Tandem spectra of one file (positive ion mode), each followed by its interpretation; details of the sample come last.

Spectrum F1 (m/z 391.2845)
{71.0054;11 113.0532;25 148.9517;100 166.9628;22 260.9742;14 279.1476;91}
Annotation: Ion formula probably C24H39O4+. This scan alone may not settle the call. Much of the strong signal is not assigned to this ion. Observed at 3636 s.

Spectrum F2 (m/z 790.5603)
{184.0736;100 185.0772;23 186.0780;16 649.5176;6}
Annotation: A weak lead: PS 36:1, C42H80NO10P, [M+H]+. This spectrum alone may not be enough to confirm it. (p = 0.59). Observed at 3641 s.
Annotated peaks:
- 649.5176 C36H74O7P+
- 184.0736 C5H15NO4P+

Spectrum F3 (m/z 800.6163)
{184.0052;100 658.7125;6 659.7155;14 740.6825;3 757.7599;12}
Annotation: Ion formula probably C45H87NO8P+. This scan alone may not settle the call. Much of the strong signal is not assigned to this ion. Observed at 3649 s.

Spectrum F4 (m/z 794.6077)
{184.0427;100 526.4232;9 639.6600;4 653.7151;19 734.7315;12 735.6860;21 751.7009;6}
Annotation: Ion formula probably C46H85NO7P+. This scan alone may not settle the call. Observed at 3650 s.

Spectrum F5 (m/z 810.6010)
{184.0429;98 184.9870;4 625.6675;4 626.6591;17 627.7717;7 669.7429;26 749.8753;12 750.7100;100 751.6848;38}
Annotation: Ion formula probably C46H85NO8P+. Much of the strong signal is not assigned to this ion. Observed at 3651 s.

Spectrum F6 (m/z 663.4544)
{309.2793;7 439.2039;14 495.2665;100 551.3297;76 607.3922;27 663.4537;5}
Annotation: [M+H]+ of C42H63O4P, probably Tris(2,4-di-tert-butylphenyl)phosphate, CC(C)(C)c1ccc(OP(=O)(Oc2ccc(C(C)(C)C)cc2C(C)(C)C)Oc2ccc(C(C)(C)C)cc2C(C)(C)C)c(C(C)(C)C)c1. Likely class: Organic phosphoric acids and derivatives. (p = 0.80). Observed at 3655 s.
Possible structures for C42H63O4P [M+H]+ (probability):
- Tris(2,4-di-tert-butylphenyl)phosphate, CC(C)(C)c1ccc(OP(=O)(Oc2ccc(C(C)(C)C)cc2C(C)(C)C)Oc2ccc(C(C)(C)C)cc2C(C)(C)C)c(C(C)(C)C)c1, p=80%
- tris(3,5-ditert-butylphenyl) phosphate, CC(C)(C)c1cc(OP(=O)(Oc2cc(C(C)(C)C)cc(C(C)(C)C)c2)Oc2cc(C(C)(C)C)cc(C(C)(C)C)c2)cc(C(C)(C)C)c1, p=4%
- something else, p=16%
Annotated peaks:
- 663.4537 C42H64O4P+ (precursor)
- 607.3922 C38H56O4P+ (C4H8 lost)
- 551.3297 C34H48O4P+
- 495.2665 C30H40O4P+
- 439.2039 C26H32O4P+

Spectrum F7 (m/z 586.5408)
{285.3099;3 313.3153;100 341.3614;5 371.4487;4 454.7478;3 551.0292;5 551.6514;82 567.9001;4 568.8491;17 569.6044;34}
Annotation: Ion formula probably C35H72NO5+. This scan alone may not settle the call. Much of the strong signal is not assigned to this ion. Observed at 3658 s.

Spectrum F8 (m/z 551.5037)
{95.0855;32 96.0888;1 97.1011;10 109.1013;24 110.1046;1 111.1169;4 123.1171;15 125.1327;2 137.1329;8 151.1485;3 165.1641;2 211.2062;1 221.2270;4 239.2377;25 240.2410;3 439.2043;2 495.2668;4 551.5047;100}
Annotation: The ion is C35H67O4+. Likely class: Glycerolipids. (p = 1.00). Observed at 3658 s.
Annotated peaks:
- 551.5047 C35H67O4+ (precursor)
- 239.2377 C16H31O+
- 221.2270 C16H29+
- 165.1641 C12H21+
- 151.1485 C11H19+
- 137.1329 C10H17+
- 125.1327 C9H17+
- 123.1171 C9H15+
- 111.1169 C8H15+
- 109.1013 C8H13+
- 97.1011 C7H13+
- 95.0855 C7H11+

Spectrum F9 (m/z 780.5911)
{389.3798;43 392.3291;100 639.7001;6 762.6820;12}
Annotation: Ion formula probably C45H83NO7P+. (p = 0.61). Observed at 3661 s.
Annotated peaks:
- 392.3291 C21H47NO3P+
- 389.3798 C27H49O+

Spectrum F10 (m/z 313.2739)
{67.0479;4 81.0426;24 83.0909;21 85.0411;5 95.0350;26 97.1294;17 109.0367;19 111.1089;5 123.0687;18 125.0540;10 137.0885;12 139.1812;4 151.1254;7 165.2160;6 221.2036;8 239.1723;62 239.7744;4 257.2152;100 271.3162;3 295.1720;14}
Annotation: Ion formula probably C19H37O3+. This scan alone may not settle the call. Much of the strong signal is not assigned to this ion. Observed at 3662 s.

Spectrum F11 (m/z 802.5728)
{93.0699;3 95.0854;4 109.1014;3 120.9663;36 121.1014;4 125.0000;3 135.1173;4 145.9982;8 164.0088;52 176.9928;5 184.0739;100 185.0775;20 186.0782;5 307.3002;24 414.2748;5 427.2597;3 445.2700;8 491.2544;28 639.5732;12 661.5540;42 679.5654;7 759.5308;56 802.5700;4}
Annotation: Ion formula probably C45H82NNaO7P+. Likely class: Glycerophospholipids. (p = 0.88). Observed at 3663 s.
Annotated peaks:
- 802.5700 C45H82NNaO7P+ (precursor)
- 759.5308 C43H77NaO7P+ (C2H5N lost)
- 639.5732 C43H75O3+
- 491.2544 C25H41NaO6P+
- 414.2748 C20H42NNaO4P+
- 307.3002 C21H39O+
- 176.9928 C3H7NaO5P+
- 164.0088 C2H8NNaO4P+
- 145.9982 C2H6NNaO3P+
- 135.1173 C10H15+
- 121.1014 C9H13+
- 95.0854 C7H11+

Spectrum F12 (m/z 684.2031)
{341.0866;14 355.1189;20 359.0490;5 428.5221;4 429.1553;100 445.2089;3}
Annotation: Likely siloxane background ion. This scan alone may not settle the call. (p = 0.93). Observed at 3668 s.

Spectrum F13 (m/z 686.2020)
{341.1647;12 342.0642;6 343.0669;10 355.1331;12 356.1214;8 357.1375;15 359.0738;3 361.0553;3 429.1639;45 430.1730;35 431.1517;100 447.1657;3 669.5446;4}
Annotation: Likely siloxane background ion. This scan alone may not settle the call. (p = 0.93). Observed at 3668 s.

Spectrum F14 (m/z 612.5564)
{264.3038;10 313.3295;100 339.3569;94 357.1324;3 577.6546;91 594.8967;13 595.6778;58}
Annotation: Ion formula probably C37H74NO5+. Much of the strong signal is not assigned to this ion. Observed at 3669 s.

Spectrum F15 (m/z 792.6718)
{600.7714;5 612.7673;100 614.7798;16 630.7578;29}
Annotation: The ion is C48H90NO7+. This scan alone may not settle the call. Much of the strong signal is not assigned to this ion. Observed at 3676 s.

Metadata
Organism or sample type: Homo sapiens
Instrument: LTQ Orbitrap Velos
Preparation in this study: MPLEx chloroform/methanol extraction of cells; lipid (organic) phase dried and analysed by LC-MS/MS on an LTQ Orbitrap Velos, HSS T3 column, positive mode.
Run details: method: lipidomics LC-MS/MS, positive mode, HSS T3, LTQ Orbitrap Velos; material: primary lung fibroblasts; time: 12 h; treatment: icMERS-CoV infection
Title: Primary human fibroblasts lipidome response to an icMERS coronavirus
